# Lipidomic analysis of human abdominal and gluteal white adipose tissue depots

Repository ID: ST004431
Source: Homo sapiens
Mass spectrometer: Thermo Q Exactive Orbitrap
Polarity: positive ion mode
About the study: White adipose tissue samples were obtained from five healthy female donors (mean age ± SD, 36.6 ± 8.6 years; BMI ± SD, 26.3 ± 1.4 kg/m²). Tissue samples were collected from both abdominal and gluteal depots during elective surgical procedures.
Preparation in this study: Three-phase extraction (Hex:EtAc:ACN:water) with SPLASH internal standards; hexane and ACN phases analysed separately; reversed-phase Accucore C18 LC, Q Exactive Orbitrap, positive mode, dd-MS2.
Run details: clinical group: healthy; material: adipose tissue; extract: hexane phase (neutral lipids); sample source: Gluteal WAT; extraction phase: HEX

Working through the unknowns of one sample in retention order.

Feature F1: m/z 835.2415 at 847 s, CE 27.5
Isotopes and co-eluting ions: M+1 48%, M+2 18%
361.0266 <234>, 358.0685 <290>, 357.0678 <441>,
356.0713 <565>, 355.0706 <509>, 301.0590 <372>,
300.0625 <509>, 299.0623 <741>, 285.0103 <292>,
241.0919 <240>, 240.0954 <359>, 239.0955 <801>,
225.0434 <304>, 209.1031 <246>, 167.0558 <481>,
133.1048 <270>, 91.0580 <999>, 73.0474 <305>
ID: No confident match or formula.

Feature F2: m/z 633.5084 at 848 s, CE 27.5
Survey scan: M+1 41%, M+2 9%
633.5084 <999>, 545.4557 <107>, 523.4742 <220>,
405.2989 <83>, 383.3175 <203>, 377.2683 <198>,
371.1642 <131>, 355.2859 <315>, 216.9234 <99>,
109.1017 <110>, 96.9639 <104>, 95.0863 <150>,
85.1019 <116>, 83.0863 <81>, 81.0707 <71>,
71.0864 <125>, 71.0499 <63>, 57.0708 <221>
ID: Ion C37H70NaO6+, likely [M+Na]+ of C37H70O6; structure open. Likely class: Glycerolipids. (p = 0.98).
Fragment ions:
m/z 633.5084 precursor
m/z 545.4557 C33H62NaO4+
m/z 405.2989 C23H42NaO4+
m/z 383.3175 C23H43O4+
m/z 377.2683 C21H38NaO4+
m/z 355.2859 C21H39O4+
m/z 109.1017 C8H13+
m/z 95.0863 C7H11+
m/z 85.1019 C6H13+
m/z 83.0863 C6H11+
m/z 81.0707 C6H9+
m/z 71.0864 C5H11+
m/z 71.0499 C4H7O+
m/z 57.0708 C4H9+

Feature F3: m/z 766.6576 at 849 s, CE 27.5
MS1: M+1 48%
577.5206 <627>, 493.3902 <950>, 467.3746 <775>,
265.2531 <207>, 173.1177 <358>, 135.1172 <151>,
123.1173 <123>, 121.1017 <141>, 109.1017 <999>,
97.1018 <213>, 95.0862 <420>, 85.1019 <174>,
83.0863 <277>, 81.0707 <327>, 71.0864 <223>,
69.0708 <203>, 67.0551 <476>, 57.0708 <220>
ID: Best ion formula, uncertain: C46H88NO7+.
Fragment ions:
m/z 577.5206 C37H69O4+
m/z 493.3902 C30H53O5+
m/z 467.3746 C28H51O5+
m/z 265.2531 C18H33O+
m/z 173.1177 C9H17O3+
m/z 109.1017 C8H13+
m/z 97.1018 C7H13+
m/z 95.0862 C7H11+
m/z 85.1019 C6H13+
m/z 83.0863 C6H11+
m/z 81.0707 C6H9+
m/z 71.0864 C5H11+
m/z 69.0708 C5H9+
m/z 67.0551 C5H7+
m/z 57.0708 C4H9+

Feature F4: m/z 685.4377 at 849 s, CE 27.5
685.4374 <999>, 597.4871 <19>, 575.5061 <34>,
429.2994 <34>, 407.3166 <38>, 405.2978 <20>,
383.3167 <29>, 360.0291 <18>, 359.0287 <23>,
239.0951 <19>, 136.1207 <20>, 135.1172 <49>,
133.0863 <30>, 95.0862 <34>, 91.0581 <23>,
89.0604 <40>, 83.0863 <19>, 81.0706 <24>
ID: Composition C42H63NaO4P+; not identified further. Another ion of the same compound would help confirm this. The spectrum may be mixed.

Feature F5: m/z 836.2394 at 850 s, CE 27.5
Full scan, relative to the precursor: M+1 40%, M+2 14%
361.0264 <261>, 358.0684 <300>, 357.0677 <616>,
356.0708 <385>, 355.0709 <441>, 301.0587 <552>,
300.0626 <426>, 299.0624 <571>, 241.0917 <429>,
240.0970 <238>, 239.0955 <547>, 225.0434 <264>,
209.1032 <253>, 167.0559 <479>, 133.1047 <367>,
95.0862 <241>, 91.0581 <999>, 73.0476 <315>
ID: Fragments with one fitting formula: 95.0862 C7H11+.

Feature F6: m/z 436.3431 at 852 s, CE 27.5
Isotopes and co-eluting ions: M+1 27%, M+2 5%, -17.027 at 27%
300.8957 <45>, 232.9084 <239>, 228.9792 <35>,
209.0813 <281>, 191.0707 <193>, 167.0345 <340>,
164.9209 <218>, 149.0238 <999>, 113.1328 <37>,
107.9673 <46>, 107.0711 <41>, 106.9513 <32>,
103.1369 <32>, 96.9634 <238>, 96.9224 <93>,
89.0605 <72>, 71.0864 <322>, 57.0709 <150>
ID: Tentatively Diisononyl phthalate, CC(C)CCCCCCOC(=O)c1ccccc1C(=O)OCCCCCCC(C)C or a related isomer (C26H42O4, [M+NH4]+). Likely class: Benzene and substituted derivatives. (p = 0.67).
Ranked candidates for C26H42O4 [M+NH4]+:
27% Diisononyl phthalate, CC(C)CCCCCCOC(=O)c1ccccc1C(=O)OCCCCCCC(C)C
3% 3-O-pentadecyl 1-O-propyl benzene-1,3-dicarboxylate, CCCCCCCCCCCCCCCOC(=O)c1cccc(C(=O)OCCC)c1
3% Dinonyl phthalate, CCCCCCCCCOC(=O)c1ccccc1C(=O)OCCCCCCCCC
3% Octyl decyl phthalate, CCCCCCCCCCOC(=O)c1ccccc1C(=O)OCCCCCCCC
64% not listed
Fragment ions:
m/z 209.0813 C11H13O4+
m/z 191.0707 C11H11O3+
m/z 167.0345 C8H7O4+
m/z 149.0238 C8H5O3+
m/z 107.0711 C4H11O3+
m/z 71.0864 C5H11+
m/z 57.0709 C4H9+

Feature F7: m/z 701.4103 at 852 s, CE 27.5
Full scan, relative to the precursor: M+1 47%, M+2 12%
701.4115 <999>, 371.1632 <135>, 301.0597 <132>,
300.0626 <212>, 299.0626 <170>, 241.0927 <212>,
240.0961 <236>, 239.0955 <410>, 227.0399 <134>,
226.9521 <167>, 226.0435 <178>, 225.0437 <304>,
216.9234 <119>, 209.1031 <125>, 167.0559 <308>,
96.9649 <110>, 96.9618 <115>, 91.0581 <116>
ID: Best ion formula, uncertain: C42H63KO4P+. Another ion of the same compound would help confirm this.

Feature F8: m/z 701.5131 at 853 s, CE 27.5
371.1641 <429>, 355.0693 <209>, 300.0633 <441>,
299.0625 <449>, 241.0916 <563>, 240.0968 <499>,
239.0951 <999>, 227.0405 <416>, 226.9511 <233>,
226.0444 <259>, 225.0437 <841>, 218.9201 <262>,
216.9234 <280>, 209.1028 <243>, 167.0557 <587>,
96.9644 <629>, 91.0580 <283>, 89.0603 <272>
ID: Composition C41H74KO6+; not identified further. Another ion of the same compound would help confirm this. Much of the strong signal is not assigned to this ion. The spectrum may be mixed.

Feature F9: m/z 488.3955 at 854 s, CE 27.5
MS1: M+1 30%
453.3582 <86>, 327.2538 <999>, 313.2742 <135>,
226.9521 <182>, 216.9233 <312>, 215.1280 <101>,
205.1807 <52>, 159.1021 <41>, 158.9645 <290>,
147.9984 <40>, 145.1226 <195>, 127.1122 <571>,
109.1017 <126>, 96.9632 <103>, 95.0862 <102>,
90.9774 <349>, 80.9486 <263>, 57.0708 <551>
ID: Best ion formula, uncertain: C27H54NO6+.
Fragment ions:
m/z 327.2538 C19H35O4+
m/z 215.1280 C11H19O4+
m/z 205.1807 C11H25O3+
m/z 159.1021 C8H15O3+
m/z 145.1226 C8H17O2+
m/z 127.1122 C8H15O+
m/z 109.1017 C8H13+
m/z 95.0862 C7H11+
m/z 57.0708 C4H9+

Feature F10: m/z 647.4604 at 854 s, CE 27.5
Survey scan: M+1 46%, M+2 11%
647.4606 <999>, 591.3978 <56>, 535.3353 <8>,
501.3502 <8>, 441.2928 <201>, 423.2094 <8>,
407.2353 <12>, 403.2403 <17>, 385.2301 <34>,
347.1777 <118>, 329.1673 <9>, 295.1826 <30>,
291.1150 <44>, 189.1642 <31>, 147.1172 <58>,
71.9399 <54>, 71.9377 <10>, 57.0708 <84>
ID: Tentatively Irgafos 168, CC(C)(C)c1ccc(OP(Oc2ccc(C(C)(C)C)cc2C(C)(C)C)Oc2ccc(C(C)(C)C)cc2C(C)(C)C)c(C(C)(C)C)c1 (C42H63O3P, [M+H]+). Likely class: Benzene and substituted derivatives. (p = 0.60).
Ranked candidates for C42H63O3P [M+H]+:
60% Irgafos 168, CC(C)(C)c1ccc(OP(Oc2ccc(C(C)(C)C)cc2C(C)(C)C)Oc2ccc(C(C)(C)C)cc2C(C)(C)C)c(C(C)(C)C)c1
4% tris(3,5-ditert-butylphenyl) phosphite, CC(C)(C)c1cc(OP(Oc2cc(C(C)(C)C)cc(C(C)(C)C)c2)Oc2cc(C(C)(C)C)cc(C(C)(C)C)c2)cc(C(C)(C)C)c1
36% not listed
Fragment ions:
m/z 647.4606 precursor
m/z 591.3978 C38H56O3P+
m/z 535.3353 C34H48O3P+
m/z 423.2094 C26H32O3P+
m/z 189.1642 C14H21+
m/z 147.1172 C11H15+
m/z 57.0708 C4H9+

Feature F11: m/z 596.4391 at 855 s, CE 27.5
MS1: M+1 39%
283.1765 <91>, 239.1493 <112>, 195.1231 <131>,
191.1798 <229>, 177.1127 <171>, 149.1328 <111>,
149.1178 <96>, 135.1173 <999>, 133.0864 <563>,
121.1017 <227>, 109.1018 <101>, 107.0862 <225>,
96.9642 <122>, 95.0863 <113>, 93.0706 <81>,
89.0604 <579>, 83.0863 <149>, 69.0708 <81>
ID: Best ion formula, uncertain: C30H62NO10+. (p = 0.52).
Fragment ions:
m/z 283.1765 C12H27O7+
m/z 239.1493 C10H23O6+
m/z 195.1231 C8H19O5+
m/z 191.1798 C14H23+
m/z 177.1127 C8H17O4+
m/z 133.0864 C6H13O3+
m/z 109.1018 C8H13+
m/z 107.0862 C8H11+
m/z 95.0863 C7H11+
m/z 93.0706 C7H9+
m/z 89.0604 C4H9O2+
m/z 83.0863 C6H11+
m/z 69.0708 C5H9+

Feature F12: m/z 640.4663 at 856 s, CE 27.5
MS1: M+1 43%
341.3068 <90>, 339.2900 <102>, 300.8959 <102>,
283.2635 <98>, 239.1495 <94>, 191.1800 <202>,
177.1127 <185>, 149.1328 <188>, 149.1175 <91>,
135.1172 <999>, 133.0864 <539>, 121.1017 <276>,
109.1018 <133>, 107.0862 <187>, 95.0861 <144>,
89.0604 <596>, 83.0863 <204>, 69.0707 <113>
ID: Best ion formula, uncertain: C32H66NO11+. This spectrum alone may not be enough to confirm it. (p = 0.79).
Fragment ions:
m/z 341.3068 C21H41O3+
m/z 239.1495 C10H23O6+
m/z 191.1800 C14H23+
m/z 177.1127 C8H17O4+
m/z 133.0864 C6H13O3+
m/z 109.1018 C8H13+
m/z 107.0862 C8H11+
m/z 95.0861 C7H11+
m/z 89.0604 C4H9O2+
m/z 83.0863 C6H11+
m/z 69.0707 C5H9+

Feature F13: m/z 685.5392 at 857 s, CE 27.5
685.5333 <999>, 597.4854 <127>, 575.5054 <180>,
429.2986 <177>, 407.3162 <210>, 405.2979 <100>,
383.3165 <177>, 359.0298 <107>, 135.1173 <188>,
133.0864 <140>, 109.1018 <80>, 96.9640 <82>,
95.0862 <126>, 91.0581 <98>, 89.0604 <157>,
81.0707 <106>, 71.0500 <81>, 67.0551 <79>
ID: Best ion formula, uncertain: C41H74NaO6+. The spectrum may be mixed.
Fragment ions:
m/z 685.5333 precursor
m/z 429.2986 C25H42NaO4+
m/z 407.3162 C23H44NaO4+
m/z 109.1018 C8H13+
m/z 95.0862 C7H11+
m/z 81.0707 C6H9+
m/z 71.0500 C4H7O+
m/z 67.0551 C5H7+

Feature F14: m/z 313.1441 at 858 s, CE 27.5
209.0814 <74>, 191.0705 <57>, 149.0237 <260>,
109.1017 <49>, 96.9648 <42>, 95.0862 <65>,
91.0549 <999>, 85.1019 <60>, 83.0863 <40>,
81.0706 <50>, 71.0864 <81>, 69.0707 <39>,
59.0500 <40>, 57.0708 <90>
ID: [M+H]+ of C19H20O4; probably Benzyl butyl phthalate, CCCCOC(=O)c1ccccc1C(=O)OCc1ccccc1 or a near isomer. Likely class: Benzene and substituted derivatives. (p = 0.89) The spectrum may be mixed.
Ranked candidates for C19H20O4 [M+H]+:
89% Benzyl butyl phthalate, CCCCOC(=O)c1ccccc1C(=O)OCc1ccccc1
11% not listed
Fragment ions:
m/z 209.0814 C11H13O4+
m/z 191.0705 C11H11O3+
m/z 149.0237 C8H5O3+
m/z 109.1017 C8H13+
m/z 95.0862 C7H11+
m/z 91.0549 C7H7+
m/z 85.1019 C6H13+
m/z 83.0863 C6H11+
m/z 81.0706 C6H9+
m/z 71.0864 C5H11+
m/z 59.0500 C3H7O+
m/z 57.0708 C4H9+

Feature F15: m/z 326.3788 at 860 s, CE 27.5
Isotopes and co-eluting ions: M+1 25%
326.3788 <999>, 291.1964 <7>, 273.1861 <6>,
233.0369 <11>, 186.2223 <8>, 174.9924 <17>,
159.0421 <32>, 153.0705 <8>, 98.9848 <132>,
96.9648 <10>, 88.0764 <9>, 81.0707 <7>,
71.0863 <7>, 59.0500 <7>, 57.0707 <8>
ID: Best ion formula, uncertain: C22H48N+.

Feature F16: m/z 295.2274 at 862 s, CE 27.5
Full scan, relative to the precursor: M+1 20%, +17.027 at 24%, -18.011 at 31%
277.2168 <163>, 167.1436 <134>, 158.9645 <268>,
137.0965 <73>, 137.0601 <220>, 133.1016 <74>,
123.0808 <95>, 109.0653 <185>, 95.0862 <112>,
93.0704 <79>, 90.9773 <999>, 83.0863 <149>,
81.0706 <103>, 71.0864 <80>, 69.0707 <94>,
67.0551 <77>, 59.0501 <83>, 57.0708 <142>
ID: Ion C18H31O3+, likely [M+H]+ of C18H30O3; structure open. Much of the strong signal is not assigned to this ion.

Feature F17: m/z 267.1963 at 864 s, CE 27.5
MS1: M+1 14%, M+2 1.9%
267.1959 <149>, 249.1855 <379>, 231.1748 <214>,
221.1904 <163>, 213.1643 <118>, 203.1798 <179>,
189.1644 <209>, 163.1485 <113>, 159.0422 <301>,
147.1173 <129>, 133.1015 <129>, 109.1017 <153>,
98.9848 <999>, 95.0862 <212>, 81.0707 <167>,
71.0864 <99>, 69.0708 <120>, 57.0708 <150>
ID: Composition C16H27O3+; not identified further. (p = 0.96).
Fragment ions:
m/z 267.1959 precursor
m/z 249.1855 C16H25O2+
m/z 231.1748 C16H23O+
m/z 221.1904 C15H25O+
m/z 213.1643 C16H21+
m/z 203.1798 C15H23+
m/z 189.1644 C14H21+
m/z 163.1485 C12H19+
m/z 147.1173 C11H15+
m/z 133.1015 C10H13+
m/z 109.1017 C8H13+
m/z 95.0862 C7H11+
m/z 81.0707 C6H9+
m/z 71.0864 C5H11+
m/z 69.0708 C5H9+
m/z 57.0708 C4H9+

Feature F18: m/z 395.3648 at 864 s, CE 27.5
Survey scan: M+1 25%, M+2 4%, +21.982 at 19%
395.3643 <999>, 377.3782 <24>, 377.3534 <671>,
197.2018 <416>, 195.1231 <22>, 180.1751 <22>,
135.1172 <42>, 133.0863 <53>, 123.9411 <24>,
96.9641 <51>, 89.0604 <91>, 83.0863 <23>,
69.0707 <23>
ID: Best ion formula, uncertain: C24H47N2O2+.

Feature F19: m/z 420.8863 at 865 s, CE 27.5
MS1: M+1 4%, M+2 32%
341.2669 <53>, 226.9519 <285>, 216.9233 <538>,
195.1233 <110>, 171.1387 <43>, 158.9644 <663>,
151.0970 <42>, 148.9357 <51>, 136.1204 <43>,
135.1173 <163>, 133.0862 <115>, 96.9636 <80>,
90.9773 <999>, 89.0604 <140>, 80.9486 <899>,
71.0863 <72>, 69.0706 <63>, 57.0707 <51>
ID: Likely inorganic or metal-containing ion. (p = 0.80)

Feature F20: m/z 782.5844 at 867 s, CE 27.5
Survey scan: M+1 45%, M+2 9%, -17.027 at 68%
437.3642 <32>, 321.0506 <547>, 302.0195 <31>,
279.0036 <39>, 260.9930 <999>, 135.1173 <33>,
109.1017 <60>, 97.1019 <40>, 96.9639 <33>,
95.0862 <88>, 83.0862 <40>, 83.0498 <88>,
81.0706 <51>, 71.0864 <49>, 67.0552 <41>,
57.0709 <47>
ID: Fragments with one fitting formula: 109.1017 C8H13+, 95.0862 C7H11+, 83.0498 C5H7O+, 81.0706 C6H9+.

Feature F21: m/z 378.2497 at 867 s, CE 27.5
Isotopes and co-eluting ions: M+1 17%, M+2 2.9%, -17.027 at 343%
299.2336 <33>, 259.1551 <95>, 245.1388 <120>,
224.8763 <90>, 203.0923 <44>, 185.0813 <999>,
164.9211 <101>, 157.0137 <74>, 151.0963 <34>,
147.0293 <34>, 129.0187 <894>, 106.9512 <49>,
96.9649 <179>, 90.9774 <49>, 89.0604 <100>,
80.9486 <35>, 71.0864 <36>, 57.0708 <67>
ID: [M+NH4]+ of C18H32O7, probably Tributyl citrate, CCCCOC(=O)CC(O)(CC(=O)OCCCC)C(=O)OCCCC. Likely class: Carboxylic acids and derivatives. (p = 0.71).
Ranked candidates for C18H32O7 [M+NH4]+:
71% Tributyl citrate, CCCCOC(=O)CC(O)(CC(=O)OCCCC)C(=O)OCCCC
5% tris(2-methylpropyl) 2-hydroxypropane-1,2,3-tricarboxylate, CC(C)COC(=O)CC(O)(CC(=O)OCC(C)C)C(=O)OCC(C)C
3% dibutyl 2-(1-butylperoxyethenyl)-2-hydroxybutanedioate, C=C(OOCCCC)C(O)(CC(=O)OCCCC)C(=O)OCCCC
21% not listed
Fragment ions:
m/z 259.1551 C13H23O5+
m/z 245.1388 C12H21O5+ (piece *C(O)(CC(=O)OCCCC)C(=O)OCCCC)
m/z 203.0923 C9H15O5+
m/z 185.0813 C9H13O4+
m/z 157.0137 C6H5O5+
m/z 129.0187 C5H5O4+
m/z 89.0604 C4H9O2+
m/z 57.0708 C4H9+ (piece *CCCC)

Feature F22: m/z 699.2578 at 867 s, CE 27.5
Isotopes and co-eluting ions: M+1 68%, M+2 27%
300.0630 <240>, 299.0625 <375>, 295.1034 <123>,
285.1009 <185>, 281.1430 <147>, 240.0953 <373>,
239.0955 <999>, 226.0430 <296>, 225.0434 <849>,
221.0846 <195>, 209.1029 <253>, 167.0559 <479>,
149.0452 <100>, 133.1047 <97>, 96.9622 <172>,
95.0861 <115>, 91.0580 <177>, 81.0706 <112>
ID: Fragments with one fitting formula: 149.0452 C5H9O5+, 95.0861 C7H11+, 81.0706 C6H9+.

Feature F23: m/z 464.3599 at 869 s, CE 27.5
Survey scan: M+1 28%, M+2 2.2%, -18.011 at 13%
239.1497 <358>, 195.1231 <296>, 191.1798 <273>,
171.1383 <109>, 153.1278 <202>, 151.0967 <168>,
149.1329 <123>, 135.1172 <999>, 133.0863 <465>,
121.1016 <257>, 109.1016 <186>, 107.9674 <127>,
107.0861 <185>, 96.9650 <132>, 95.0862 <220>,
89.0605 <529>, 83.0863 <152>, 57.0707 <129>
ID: Best ion formula, uncertain: C24H50NO7+. This spectrum alone may not be enough to confirm it. (p = 0.81).
Ranked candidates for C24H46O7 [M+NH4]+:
48% Tetraethylene glycol di(2-ethylhexanoate), CCCCC(CC)C(=O)OCCOCCOCCOCCOC(=O)C(CC)CCCC
3% 2-[2-[2-(2-octanoyloxyethoxy)ethoxy]ethoxy]ethyl octanoate, CCCCCCCC(=O)OCCOCCOCCOCCOC(=O)CCCCCCC
49% not listed
Fragment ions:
m/z 239.1497 C10H23O6+
m/z 195.1231 C8H19O5+
m/z 191.1798 C14H23+
m/z 171.1383 C10H19O2+
m/z 153.1278 C10H17O+
m/z 151.0967 C6H15O4+
m/z 109.1016 C8H13+
m/z 107.0861 C8H11+
m/z 95.0862 C7H11+
m/z 83.0863 C6H11+
m/z 57.0707 C4H9+

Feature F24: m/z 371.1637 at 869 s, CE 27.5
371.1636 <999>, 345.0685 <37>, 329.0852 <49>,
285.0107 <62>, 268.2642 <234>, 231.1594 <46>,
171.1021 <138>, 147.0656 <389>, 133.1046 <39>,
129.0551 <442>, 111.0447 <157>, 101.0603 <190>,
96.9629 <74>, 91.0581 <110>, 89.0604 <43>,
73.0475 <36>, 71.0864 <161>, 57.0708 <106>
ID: Fragments with one fitting formula: 129.0551 C6H9O3+, 111.0447 C6H7O2+, 101.0603 C5H9O2+, 89.0604 C4H9O2+, 71.0864 C5H11+. The spectrum may be mixed.

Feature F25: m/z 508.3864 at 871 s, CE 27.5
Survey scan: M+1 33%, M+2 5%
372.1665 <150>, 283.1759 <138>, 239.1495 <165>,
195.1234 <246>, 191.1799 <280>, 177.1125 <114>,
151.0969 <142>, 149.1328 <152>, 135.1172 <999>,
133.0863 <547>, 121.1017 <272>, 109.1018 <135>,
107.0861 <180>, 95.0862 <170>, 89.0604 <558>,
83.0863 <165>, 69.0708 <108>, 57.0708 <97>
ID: Ion C26H54NO8+, likely [M+NH4]+ of C26H50O8; structure open. (p = 0.77).
Fragment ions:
m/z 283.1759 C12H27O7+
m/z 239.1495 C10H23O6+
m/z 195.1234 C8H19O5+
m/z 191.1799 C14H23+
m/z 177.1125 C8H17O4+
m/z 151.0969 C6H15O4+
m/z 133.0863 C6H13O3+
m/z 109.1018 C8H13+
m/z 107.0861 C8H11+
m/z 95.0862 C7H11+
m/z 89.0604 C4H9O2+
m/z 83.0863 C6H11+
m/z 69.0708 C5H9+
m/z 57.0708 C4H9+
